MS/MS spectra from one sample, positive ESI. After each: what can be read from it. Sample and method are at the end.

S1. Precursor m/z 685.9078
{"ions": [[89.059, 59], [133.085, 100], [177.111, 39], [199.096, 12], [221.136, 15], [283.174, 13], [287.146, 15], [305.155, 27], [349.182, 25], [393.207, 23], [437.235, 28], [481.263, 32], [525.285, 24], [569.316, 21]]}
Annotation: By mass alone: 89.059 C4H9O2+. Elutes at 4.0 min.

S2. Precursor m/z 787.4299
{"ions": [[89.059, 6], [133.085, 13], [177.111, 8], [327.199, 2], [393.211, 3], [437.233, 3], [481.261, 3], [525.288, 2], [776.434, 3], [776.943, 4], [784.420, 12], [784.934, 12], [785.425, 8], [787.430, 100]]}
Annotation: By mass alone: 89.059 C4H9O2+. Elutes at 4.1 min.

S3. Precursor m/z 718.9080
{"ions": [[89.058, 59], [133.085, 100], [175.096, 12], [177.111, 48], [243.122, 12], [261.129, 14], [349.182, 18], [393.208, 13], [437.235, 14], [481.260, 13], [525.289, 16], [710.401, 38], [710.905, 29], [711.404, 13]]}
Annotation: By mass alone: 89.058 C4H9O2+. Elutes at 4.0 min.

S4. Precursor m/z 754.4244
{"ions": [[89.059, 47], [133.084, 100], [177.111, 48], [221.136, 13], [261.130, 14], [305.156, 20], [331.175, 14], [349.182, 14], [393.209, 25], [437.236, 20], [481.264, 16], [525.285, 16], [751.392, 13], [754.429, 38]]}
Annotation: Formula candidates: C39H65NO11P+, score 0.10. By mass alone: 89.059 C4H9O2+. Elutes at 4.0 min.

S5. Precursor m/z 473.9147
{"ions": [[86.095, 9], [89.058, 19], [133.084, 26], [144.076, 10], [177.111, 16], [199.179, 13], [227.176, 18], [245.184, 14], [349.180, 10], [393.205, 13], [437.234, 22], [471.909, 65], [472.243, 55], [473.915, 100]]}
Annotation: By mass alone: 89.058 C4H9O2+, 86.095 C5H12N+. Elutes at 4.0 min.

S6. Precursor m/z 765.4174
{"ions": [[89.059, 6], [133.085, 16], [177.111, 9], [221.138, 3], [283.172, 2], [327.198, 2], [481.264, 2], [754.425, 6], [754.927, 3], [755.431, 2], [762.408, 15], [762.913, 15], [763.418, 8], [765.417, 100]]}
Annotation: By mass alone: 89.059 C4H9O2+. Elutes at 4.0 min.

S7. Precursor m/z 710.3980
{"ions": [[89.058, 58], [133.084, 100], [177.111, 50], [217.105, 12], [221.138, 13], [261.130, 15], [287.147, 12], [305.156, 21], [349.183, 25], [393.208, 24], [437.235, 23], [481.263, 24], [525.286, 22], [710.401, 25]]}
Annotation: Formula candidates: C37H61NO10P+, score 0.11. By mass alone: 89.058 C4H9O2+. Elutes at 4.0 min.

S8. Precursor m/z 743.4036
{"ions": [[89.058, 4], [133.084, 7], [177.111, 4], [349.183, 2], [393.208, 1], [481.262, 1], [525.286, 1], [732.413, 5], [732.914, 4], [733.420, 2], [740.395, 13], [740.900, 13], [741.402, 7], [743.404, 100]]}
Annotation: By mass alone: 89.058 C4H9O2+. Elutes at 4.0 min.

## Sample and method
Organism or sample type: Homo sapiens
Instrument: maXis
Preparation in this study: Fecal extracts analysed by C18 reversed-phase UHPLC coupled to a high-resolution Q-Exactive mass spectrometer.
Sample: material: feces; clinical group: ulcerative colitis
Data set: IBD Severity Part 2 Human Samples
